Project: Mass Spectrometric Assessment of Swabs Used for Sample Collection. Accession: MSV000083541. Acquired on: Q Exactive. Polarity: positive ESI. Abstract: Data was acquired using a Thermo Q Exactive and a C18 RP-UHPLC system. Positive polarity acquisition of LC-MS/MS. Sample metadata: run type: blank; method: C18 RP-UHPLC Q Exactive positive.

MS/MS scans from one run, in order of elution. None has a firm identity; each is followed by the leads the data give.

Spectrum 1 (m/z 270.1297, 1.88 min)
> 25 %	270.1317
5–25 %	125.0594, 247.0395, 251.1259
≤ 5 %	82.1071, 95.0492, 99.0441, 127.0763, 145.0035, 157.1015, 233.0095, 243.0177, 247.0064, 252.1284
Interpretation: Small ions: 157.1015 C12H13+, 99.0441 C5H7O2+.

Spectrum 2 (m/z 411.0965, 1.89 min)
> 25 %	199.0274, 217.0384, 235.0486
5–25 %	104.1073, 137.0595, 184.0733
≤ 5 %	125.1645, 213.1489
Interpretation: Tentative formulas, best first: C16H19N4O7S+ (score 0.71, explains 89%). The first would be C16H18N4O7S as [M+H]+. If C16H19N4O7S+: fragment formulas: 199.0274 C5H11O6S+, 137.0595 C8H9O2+.

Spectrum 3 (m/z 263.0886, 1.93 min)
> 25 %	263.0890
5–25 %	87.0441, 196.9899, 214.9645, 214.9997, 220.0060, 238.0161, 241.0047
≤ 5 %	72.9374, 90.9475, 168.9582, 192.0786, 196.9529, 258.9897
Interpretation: Small ions: 87.0441 C4H7O2+.

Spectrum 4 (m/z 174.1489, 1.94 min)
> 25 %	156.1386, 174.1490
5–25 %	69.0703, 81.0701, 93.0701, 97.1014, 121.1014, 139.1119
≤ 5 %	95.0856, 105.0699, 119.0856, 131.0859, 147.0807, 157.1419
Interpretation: Tentatively 9-aminononanoic acid, NCCCCCCCCC(=O)O (C9H19NO2, [M+H]+).
Peak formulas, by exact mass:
69.0703: C5H9+ (C4H11NO2 lost)
81.0701: C6H9+ (C3H11NO2 lost)
93.0701: C7H9+ (C2H11NO2 lost)
95.0856: C7H11+ (C2H9NO2 lost)
97.1014: C7H13+ (C2H7NO2 lost)
121.1014: C9H13+ (2 H2O + NH3 lost)
139.1119: C9H15O+ (H2O + NH3 lost)
156.1386: C9H18NO+ (H2O lost)
174.1490: C9H20NO2+ precursor
Chance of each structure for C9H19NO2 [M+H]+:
9-aminononanoic acid, NCCCCCCCCC(=O)O: 66%
not listed: 34%

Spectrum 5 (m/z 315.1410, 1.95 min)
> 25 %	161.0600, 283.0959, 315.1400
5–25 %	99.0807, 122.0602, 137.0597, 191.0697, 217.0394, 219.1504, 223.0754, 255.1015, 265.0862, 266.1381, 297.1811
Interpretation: Small ions: 122.0602 C7H8NO+, 99.0807 C6H11O+.

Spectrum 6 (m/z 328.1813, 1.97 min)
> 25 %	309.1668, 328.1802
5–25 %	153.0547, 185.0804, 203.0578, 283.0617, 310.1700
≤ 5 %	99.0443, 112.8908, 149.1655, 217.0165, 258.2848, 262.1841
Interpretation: Small ions: 99.0443 C5H7O2+.

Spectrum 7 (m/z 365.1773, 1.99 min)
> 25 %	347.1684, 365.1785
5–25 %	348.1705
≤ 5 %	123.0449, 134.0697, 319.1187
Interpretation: Tentative formulas, best first: C14H30NaO9+ (score 0.17, explains 66%). Losses from the precursor: H2O to 347.1684.

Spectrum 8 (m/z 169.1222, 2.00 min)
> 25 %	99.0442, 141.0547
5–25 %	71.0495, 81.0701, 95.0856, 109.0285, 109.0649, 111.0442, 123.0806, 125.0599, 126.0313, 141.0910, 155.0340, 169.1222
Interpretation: C10H17O2+; most likely C10H16O2 as [M+H]+. No structure assigned.
Peak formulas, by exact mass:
71.0495: C4H7O+ (C6H10O lost)
81.0701: C6H9+ (C4H8O2 lost)
95.0856: C7H11+ (C3H6O2 lost)
99.0442: C5H7O2+ (C5H10 lost)
109.0649: C7H9O+ (C3H8O lost)
111.0442: C6H7O2+ (C4H10 lost)
125.0599: C7H9O2+ (C3H8 lost)
141.0910: C8H13O2+ (C2H4 lost)
169.1222: C10H17O2+ precursor

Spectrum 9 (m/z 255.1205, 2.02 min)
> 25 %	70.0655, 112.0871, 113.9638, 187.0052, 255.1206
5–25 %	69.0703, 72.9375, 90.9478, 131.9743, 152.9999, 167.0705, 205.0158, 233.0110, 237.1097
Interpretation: Losses from the precursor: H2O to 237.1097. Small ions: 112.0871 C5H10N3+, 70.0655 C4H8N+, 69.0703 C5H9+.

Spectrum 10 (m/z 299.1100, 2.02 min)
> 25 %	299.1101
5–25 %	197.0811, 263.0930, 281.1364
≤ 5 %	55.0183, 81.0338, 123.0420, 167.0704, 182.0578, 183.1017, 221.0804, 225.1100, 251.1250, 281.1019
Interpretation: Losses from the precursor: C2H2O3 to 225.1100. Small ions: 81.0338 C5H5O+, 55.0183 C3H3O+.

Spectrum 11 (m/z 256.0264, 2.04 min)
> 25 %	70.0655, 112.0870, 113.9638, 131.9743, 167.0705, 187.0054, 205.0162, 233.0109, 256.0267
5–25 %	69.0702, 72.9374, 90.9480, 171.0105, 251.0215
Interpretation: Likely iron adduct ion: FeC9H14NO4+.

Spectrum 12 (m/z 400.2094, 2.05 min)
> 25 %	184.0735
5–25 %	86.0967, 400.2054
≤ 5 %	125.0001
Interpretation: A weak lead: LPC 8:0;O, C16H34NO8P, [M+H]+.
Peak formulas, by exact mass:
86.0967: C5H12N+
184.0735: C5H15NO4P+
400.2054: C16H35NO8P+ precursor

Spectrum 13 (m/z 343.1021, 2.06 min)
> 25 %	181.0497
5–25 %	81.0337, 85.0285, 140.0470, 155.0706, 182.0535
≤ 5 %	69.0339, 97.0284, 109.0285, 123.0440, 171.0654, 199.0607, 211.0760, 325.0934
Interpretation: [M+H-H2O]+ of C15H20O10; a weak lead is COc1cc(C(=O)OCC2OC(O)C(O)C(O)C2O)cc(OC)c1O or something close to it. Likely class: Tannins.
Peak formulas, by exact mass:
81.0337: C5H5O+
85.0285: C4H5O2+
155.0706: C8H11O3+ (C7H8O6 lost)
181.0497: C9H9O4+ (C6H10O5 lost)
Chance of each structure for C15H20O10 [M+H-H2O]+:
COc1cc(C(=O)OCC2OC(O)C(O)C(O)C2O)cc(OC)c1O: 41%
Benzoic acid + 1O, 2MeO, O-Hex, COc1cc(C(=O)OC2OC(CO)C(O)C(O)C2O)cc(OC)c1O: 5%
not listed: 54%

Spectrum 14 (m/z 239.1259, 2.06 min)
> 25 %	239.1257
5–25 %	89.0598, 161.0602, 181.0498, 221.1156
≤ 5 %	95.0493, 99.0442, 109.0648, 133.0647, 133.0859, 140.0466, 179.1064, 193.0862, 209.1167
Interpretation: C11H20NaO4+; most likely C11H20O4 as [M+Na]+. No structure assigned. This scan alone may not settle the call.
Peak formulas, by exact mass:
89.0598: C4H9O2+ (C7H11NaO2 lost)
95.0493: C6H7O+ (C5H13NaO3 lost)
99.0442: C5H7O2+ (C6H13NaO2 lost)
109.0648: C7H9O+ (C4H11NaO3 lost)
133.0647: C9H9O+ (C2H11NaO3 lost)
133.0859: C6H13O3+ (C5H7NaO lost)
179.1064: C11H15O2+ (H5NaO2 lost)
221.1156: C11H18NaO3+ (H2O lost)
239.1257: C11H20NaO4+ precursor

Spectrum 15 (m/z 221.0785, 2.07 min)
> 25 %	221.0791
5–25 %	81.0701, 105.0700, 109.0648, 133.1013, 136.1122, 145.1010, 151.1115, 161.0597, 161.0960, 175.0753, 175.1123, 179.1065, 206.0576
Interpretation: Ion formula probably C10H14NaO4+. This scan alone may not settle the call.

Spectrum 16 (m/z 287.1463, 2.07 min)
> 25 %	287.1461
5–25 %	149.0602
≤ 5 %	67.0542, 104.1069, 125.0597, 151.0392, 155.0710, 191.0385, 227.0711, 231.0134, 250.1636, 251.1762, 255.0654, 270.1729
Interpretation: Small ions: 104.1069 C5H14NO+, 67.0542 C5H7+.

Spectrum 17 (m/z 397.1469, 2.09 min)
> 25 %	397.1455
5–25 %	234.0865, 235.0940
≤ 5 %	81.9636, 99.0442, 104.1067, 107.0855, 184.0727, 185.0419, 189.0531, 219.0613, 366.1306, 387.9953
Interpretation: [M+Na]+ of C17H26O9; a weak lead is Dihydrosyringin, COc1cc(CCCO)cc(OC)c1OC1OC(CO)C(O)C(O)C1O or something close to it. Likely class: Organooxygen compounds.
Peak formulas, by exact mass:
185.0419: C6H10NaO5+
234.0865: C11H15NaO4+•
235.0940: C11H16NaO4+ (C6H10O5 lost)
397.1455: C17H26NaO9+ precursor
Chance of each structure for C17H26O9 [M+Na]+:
Dihydrosyringin, COc1cc(CCCO)cc(OC)c1OC1OC(CO)C(O)C(O)C1O: 53%
not listed: 47%

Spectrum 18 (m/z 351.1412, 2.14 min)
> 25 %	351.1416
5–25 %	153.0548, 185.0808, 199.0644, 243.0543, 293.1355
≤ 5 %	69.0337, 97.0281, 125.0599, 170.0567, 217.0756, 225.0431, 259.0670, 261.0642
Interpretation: [M+Na]+ of C16H24O7; a weak lead is CC(O)CCc1ccc(OC2OC(CO)C(O)C(O)C2O)cc1 or something close to it. Another ion of the same compound would help confirm this.
Peak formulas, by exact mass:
69.0337: C4H5O+
97.0281: C5H5O2+
125.0599: C7H9O2+
153.0548: C8H9O3+ (C8H15NaO4 lost)
185.0808: C9H13O4+ (C7H11NaO3 lost)
293.1355: C14H22NaO5+ (C2H2O2 lost)
351.1416: C16H24NaO7+ precursor

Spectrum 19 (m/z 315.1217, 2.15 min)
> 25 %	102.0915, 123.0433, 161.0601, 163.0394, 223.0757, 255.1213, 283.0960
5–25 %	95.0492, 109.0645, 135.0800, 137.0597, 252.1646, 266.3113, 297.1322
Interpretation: Ion formula C18H19O5+; adduct and structure open. This scan alone may not settle the call.
Peak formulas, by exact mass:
95.0492: C6H7O+
109.0645: C7H9O+
123.0433: C7H7O2+ (C11H12O3 lost)
135.0800: C9H11O+ (C9H8O4 lost)
137.0597: C8H9O2+ (C10H10O3 lost)
161.0601: C10H9O2+ (C8H10O3 lost)
163.0394: C9H7O3+ (C9H12O2 lost)
223.0757: C15H11O2+ (C3H8O3 lost)
283.0960: C17H15O4+ (CH4O lost)

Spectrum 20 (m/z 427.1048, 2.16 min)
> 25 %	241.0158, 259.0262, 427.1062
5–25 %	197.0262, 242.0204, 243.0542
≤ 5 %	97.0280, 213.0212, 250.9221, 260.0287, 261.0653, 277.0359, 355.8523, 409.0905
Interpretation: Tentative formulas, best first: C18H20N4NaO5S+ (score 0.10, explains 80%).

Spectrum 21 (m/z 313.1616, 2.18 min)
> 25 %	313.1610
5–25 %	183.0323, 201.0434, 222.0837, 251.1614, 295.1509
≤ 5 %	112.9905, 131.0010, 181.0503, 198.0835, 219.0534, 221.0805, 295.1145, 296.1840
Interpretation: Losses from the precursor: H2O to 295.1509.

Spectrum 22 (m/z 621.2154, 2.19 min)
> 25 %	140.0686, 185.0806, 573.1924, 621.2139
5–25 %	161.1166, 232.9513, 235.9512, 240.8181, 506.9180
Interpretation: Ion formula C28H38NaO14+; adduct and structure open. This scan alone may not settle the call.
Peak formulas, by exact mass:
161.1166: C8H17O3+
185.0806: C9H13O4+
573.1924: C27H34NaO12+ (CH4O2 lost)
621.2139: C28H38NaO14+ precursor

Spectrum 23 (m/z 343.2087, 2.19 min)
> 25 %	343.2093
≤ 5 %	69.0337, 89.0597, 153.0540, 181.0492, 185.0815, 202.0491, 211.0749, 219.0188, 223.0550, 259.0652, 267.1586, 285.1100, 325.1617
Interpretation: Small ions: 89.0597 C4H9O2+, 69.0337 C4H5O+.

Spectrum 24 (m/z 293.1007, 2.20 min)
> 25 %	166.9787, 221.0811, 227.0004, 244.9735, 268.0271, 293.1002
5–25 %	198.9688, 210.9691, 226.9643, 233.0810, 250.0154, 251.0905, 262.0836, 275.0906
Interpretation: Losses from the precursor: H2O to 275.0906, C2H2O to 251.0905, C2H4O2 to 233.0810.

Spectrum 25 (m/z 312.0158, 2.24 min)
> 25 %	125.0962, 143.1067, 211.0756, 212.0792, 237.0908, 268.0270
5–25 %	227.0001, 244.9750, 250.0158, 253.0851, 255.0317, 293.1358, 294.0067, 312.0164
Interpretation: Ion formula probably C10H13NNaO5P2+.

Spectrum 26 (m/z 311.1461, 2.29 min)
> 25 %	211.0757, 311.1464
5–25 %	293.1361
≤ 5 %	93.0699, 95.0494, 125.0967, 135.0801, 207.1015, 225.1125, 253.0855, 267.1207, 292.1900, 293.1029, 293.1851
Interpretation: Ion formula probably C14H24NaO6+.

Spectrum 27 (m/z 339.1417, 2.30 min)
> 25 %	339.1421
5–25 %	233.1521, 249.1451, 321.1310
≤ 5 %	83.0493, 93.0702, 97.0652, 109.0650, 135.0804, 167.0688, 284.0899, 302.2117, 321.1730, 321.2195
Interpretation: Ion formula probably C15H24NaO7+.
Peak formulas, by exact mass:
83.0493: C5H7O+
93.0702: C7H9+
97.0652: C6H9O+
109.0650: C7H9O+
135.0804: C9H11O+
167.0688: C7H12NaO3+ (C8H12O4 lost)
233.1521: C13H22NaO2+ (C2H2O5 lost)
321.1310: C15H22NaO6+ (H2O lost)
339.1421: C15H24NaO7+ precursor

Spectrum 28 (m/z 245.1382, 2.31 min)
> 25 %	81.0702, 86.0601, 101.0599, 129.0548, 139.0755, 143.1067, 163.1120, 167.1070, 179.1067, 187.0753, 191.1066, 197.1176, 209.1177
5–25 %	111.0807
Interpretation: Ion formula probably C12H21O5+.
Peak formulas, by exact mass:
81.0702: C6H9+ (C6H12O5 lost)
101.0599: C5H9O2+ (C7H12O3 lost)
111.0807: C7H11O+ (C5H10O4 lost)
129.0548: C6H9O3+ (C6H12O2 lost)
139.0755: C8H11O2+ (C4H10O3 lost)
143.1067: C8H15O2+ (C4H6O3 lost)
163.1120: C11H15O+ (CH6O4 lost)
167.1070: C10H15O2+ (C2H6O3 lost)
179.1067: C11H15O2+ (CH6O3 lost)
191.1066: C12H15O2+ (3 H2O lost)
197.1176: C11H17O3+ (CH4O2 lost)
209.1177: C12H17O3+ (2 H2O lost)

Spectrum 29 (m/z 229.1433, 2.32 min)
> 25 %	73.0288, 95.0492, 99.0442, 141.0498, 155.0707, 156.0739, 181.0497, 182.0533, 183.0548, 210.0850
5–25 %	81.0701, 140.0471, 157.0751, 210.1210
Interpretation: C12H21O4+; most likely C12H20O4 as [M+H]+. No structure assigned. Some main peaks are unassigned, so the spectrum may be mixed.
